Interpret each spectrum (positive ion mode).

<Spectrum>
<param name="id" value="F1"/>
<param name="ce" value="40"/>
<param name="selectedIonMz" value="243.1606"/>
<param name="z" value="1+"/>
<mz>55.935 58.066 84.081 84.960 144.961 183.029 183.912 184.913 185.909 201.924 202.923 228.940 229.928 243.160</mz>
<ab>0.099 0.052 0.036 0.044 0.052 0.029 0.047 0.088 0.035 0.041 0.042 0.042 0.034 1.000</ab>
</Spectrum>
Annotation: Small ions: 84.081 C5H10N+, 58.066 C3H8N+. Possible markers: 84.081 (lysine or pipecolate immonium). Formula: undetermined. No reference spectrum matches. The spectrum may be mixed. RT = 192 s

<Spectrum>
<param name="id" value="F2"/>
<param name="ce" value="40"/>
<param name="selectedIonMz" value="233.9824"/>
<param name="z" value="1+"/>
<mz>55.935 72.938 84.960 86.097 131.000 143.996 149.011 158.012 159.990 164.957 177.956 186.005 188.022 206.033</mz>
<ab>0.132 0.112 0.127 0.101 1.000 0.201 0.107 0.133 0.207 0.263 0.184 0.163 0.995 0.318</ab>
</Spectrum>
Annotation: Likely inorganic or metal-containing ion. A better scan would help confirm this. Estimated probability 0.78. The spectrum may be mixed. RT = 196 s

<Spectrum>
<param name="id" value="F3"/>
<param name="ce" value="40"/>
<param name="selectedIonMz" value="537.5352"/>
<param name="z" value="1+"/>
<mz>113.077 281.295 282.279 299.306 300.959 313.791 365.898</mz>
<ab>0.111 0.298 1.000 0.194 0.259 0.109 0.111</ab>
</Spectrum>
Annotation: Tentatively N-[2-(hexadecanoylamino)ethyl]hexadecanamide, CCCCCCCCCCCCCCCC(=O)NCCNC(=O)CCCCCCCCCCCCCCC or a related isomer (C34H68N2O2, [M+H]+). Estimated probability 0.50. RT = 179 s.
Annotated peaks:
- 281.295 C18H37N2+
- 282.279 C18H36NO+
- 299.306 C18H39N2O+
Possible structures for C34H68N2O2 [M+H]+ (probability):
- N-[2-(hexadecanoylamino)ethyl]hexadecanamide, CCCCCCCCCCCCCCCC(=O)NCCNC(=O)CCCCCCCCCCCCCCC 0.41
- 2-hexyl-N-[2-(2-hexyldecanoylamino)ethyl]decanamide, CCCCCCCCC(CCCCCC)C(=O)NCCNC(=O)C(CCCCCC)CCCCCCCC 0.04
- other 0.55

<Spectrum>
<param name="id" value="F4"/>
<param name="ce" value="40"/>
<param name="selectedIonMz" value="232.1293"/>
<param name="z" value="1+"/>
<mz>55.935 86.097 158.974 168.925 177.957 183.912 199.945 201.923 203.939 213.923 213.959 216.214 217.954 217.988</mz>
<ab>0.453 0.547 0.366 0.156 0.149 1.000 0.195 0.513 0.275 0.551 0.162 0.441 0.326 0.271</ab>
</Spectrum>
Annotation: Tentative composition C9H18N3O4+. The call may need more than this one scan. Much of the strong signal is not assigned to this ion. The spectrum may be mixed. RT = 190 s

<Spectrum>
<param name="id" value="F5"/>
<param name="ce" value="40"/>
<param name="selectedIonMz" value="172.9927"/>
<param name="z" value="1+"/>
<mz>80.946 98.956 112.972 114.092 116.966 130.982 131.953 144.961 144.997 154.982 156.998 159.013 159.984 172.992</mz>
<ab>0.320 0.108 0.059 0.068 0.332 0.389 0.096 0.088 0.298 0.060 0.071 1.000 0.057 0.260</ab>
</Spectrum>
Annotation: Likely inorganic or metal-containing ion. Estimated probability 0.80. The spectrum may be mixed. RT = 189 s

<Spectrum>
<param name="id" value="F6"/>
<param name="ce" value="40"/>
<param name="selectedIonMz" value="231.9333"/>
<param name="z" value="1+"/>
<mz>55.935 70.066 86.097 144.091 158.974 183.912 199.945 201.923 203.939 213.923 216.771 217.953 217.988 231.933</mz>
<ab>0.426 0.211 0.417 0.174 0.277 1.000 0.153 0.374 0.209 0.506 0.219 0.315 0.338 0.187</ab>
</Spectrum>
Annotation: Likely inorganic or metal-containing ion. Estimated probability 0.80. The spectrum may be mixed. RT = 187 s

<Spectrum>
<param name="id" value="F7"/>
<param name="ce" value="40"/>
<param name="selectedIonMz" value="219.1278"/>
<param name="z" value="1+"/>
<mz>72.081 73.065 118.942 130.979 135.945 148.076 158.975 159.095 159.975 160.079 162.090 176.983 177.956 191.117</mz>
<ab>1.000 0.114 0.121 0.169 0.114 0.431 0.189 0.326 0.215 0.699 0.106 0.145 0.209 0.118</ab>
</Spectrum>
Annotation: Tentative composition C8H19N4OS+. The call may need more than this one scan. Estimated probability 0.75. The spectrum may be mixed. RT = 190 s.
Annotated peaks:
- 72.081 C4H10N+ loss of C4H9N3OS
- 73.065 C4H9O+ loss of C4H10N4S
- 159.095 C7H15N2S+ loss of CH4N2O
- 160.079 C7H14NOS+ loss of CH5N3

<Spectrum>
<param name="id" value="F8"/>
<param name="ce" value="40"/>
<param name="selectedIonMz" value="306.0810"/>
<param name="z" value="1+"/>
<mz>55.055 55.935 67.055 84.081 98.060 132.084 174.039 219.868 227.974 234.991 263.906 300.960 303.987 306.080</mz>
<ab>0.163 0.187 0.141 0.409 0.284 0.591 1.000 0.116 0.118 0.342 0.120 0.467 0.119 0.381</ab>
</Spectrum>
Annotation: Precursor loses C5H8O4 to 174.039. Small ions: 98.060 C5H8NO+, 84.081 C5H10N+, 67.055 C5H7+, 55.055 C4H7+. Possible markers: 84.081 (lysine or pipecolate immonium). Formula: undetermined. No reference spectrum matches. The spectrum may be mixed. RT = 184 s

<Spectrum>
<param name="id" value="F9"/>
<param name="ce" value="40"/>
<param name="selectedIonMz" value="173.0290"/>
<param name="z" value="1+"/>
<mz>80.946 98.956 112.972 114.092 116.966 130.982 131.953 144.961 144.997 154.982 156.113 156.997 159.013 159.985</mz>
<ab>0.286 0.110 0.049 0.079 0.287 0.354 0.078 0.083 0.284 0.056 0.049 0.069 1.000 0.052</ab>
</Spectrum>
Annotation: Reads as magnesium adduct ion (MgC4H6N4ONa+). Estimated probability 0.83. The spectrum may be mixed. RT = 180 s

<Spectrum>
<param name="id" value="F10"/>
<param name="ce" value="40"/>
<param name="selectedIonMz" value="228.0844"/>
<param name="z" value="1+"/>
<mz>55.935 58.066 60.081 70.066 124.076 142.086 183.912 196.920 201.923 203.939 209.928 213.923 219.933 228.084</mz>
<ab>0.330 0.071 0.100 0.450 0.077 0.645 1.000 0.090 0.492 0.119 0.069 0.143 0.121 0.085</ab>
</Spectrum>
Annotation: Small ions: 70.066 C4H8N+, 60.081 C3H10N+, 58.066 C3H8N+. Possible markers: 70.066 (proline immonium). Formula: undetermined. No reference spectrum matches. The spectrum may be mixed. RT = 194 s

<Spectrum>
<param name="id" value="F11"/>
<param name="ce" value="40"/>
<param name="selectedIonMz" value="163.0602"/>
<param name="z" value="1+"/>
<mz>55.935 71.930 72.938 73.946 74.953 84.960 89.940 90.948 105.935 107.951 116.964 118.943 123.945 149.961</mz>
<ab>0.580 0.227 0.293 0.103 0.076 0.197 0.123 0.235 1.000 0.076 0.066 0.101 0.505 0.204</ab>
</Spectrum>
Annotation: Likely inorganic or metal-containing ion. Estimated probability 0.80. The spectrum may be mixed. RT = 195 s

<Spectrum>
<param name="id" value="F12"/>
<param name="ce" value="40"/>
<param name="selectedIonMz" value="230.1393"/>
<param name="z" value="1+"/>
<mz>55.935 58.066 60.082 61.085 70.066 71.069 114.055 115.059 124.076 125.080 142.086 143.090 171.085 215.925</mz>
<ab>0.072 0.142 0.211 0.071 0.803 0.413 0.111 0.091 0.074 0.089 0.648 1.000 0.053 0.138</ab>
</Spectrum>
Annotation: Ion formula C11H20NO4+; adduct and structure open. Possibly formed in the source. Estimated probability 0.91. The spectrum may be mixed. RT = 195 s.
Annotated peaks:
- 58.066 C3H8N+ loss of C8H12O4
- 60.082 C3H10N+ loss of C8H10O4
- 70.066 C4H8N+ loss of C7H12O4
- 114.055 C5H8NO2+ loss of C6H12O2
- 124.076 C7H10NO+ loss of C4H10O3
- 142.086 C7H12NO2+ loss of C4H8O2

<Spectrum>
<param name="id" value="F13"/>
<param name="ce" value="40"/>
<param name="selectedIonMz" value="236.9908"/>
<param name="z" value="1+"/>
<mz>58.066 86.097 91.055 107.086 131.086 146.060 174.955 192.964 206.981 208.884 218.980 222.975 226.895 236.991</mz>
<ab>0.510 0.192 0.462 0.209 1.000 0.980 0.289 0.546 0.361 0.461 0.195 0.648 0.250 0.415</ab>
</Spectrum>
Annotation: Precursor loses CH2O to 206.981. Formula: undetermined. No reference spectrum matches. The spectrum may be mixed. RT = 179 s

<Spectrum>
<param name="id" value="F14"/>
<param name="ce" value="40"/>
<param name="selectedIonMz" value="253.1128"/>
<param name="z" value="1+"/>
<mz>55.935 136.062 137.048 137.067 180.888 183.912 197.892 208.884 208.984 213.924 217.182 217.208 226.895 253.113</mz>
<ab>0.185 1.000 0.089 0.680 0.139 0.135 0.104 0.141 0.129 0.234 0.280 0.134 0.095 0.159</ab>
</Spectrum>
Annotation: Tentatively Deoxyadenosine, Nc1ncnc2c1ncn2C1CC(O)C(CO)O1 or a related isomer (C10H13N5O3, [M+H]+). The selected precursor is its M+1 isotope peak. Estimated probability 0.60. The spectrum may be mixed. RT = 191 s

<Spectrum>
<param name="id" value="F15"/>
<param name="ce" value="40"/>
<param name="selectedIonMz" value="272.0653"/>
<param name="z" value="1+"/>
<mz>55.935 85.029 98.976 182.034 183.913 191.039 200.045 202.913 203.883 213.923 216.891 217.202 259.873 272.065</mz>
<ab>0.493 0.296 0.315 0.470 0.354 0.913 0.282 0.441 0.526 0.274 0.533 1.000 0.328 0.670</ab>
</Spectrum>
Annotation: Small ions: 85.029 C4H5O2+. Formula: undetermined. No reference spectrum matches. The spectrum may be mixed. RT = 177 s

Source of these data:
Species: Triticum aestivum
MS platform: Thermo Q Exactive HF-X Orbitrap
This injection: extract: 80% methanol; strain: Zhoumai 22; material: grain; method: positive polarity, C18; cultivar: ZM22; sample source: wheat grains
Study: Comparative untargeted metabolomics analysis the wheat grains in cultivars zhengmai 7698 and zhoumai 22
